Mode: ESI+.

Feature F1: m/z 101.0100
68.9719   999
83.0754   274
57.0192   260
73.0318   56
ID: Reads as inorganic or metal-containing ion. A better scan would help confirm this. (p = 0.78). Retention 90 s.

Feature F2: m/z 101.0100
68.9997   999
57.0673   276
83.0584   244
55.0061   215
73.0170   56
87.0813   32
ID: Reads as inorganic or metal-containing ion. A better scan would help confirm this. (p = 0.78). Retention 91 s.

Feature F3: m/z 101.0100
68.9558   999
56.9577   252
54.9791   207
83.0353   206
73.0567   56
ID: Reads as inorganic or metal-containing ion. A better scan would help confirm this. (p = 0.78). Retention 92 s.

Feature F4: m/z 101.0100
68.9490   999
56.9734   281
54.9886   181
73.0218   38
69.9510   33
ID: Reads as inorganic or metal-containing ion. A better scan would help confirm this. (p = 0.78). Retention 94 s.

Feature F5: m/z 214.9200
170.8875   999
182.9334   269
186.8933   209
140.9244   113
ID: Reads as inorganic or metal-containing ion. A better scan would help confirm this. (p = 0.78). Retention 96 s.

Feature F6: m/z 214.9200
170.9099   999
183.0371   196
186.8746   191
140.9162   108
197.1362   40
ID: Reads as inorganic or metal-containing ion. A better scan would help confirm this. (p = 0.78). Retention 97 s.

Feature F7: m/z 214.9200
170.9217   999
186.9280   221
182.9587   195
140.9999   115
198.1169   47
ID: Reads as inorganic or metal-containing ion. A better scan would help confirm this. (p = 0.78). Retention 98 s.

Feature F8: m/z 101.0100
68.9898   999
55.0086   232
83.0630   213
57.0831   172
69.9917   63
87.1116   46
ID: Reads as inorganic or metal-containing ion. A better scan would help confirm this. (p = 0.78). Retention 98 s.

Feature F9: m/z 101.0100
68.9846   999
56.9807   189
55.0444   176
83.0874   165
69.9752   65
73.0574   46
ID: Reads as inorganic or metal-containing ion. A better scan would help confirm this. (p = 0.78). Retention 99 s.

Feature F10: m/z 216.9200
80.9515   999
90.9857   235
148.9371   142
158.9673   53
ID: Reads as inorganic or metal-containing ion. (p = 0.80). Retention 105 s.

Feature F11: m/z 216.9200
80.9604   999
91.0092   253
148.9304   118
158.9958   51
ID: Reads as inorganic or metal-containing ion. (p = 0.65). Retention 106 s.

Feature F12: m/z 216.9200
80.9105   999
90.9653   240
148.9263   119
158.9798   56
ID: Reads as inorganic or metal-containing ion. A better scan would help confirm this. (p = 0.78). Retention 107 s.

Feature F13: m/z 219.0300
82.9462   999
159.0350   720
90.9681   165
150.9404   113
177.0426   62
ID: Reads as inorganic or metal-containing ion. A better scan would help confirm this. (p = 0.78). Retention 108 s.

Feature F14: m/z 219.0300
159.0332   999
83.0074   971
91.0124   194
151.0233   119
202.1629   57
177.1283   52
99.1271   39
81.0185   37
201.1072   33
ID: Reads as inorganic or metal-containing ion. A better scan would help confirm this. (p = 0.78). Retention 109 s.

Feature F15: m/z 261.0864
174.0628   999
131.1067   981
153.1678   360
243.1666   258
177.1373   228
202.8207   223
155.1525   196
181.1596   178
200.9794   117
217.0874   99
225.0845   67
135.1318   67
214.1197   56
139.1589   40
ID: Likely 4-(2-Hydroxyethyl)-1-piperazineethanesulfonic acid, O=S(=O)(O)CCN1CCN(CCO)CC1 (C8H18N2O4S, [M+Na]+). Class: Diazinanes. A better scan would help confirm this. (p = 0.89). Retention 109 s.
Peak formulas, by exact mass: 131.1067 C7H15O2+ (CH3N2NaO2S lost)
Chance of each structure for C8H18N2O4S [M+Na]+: 0.89 4-(2-Hydroxyethyl)-1-piperazineethanesulfonic acid, O=S(=O)(O)CCN1CCN(CCO)CC1 | 0.11 not listed

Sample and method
Mass spectrometer: LTQ Orbitrap Velos (Thermo Scientific)
Preparation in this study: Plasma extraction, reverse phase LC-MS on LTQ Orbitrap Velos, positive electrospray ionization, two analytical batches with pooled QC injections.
Run type: pooled QC
Data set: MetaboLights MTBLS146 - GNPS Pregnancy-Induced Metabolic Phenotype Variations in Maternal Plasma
Tags: Homo sapiens
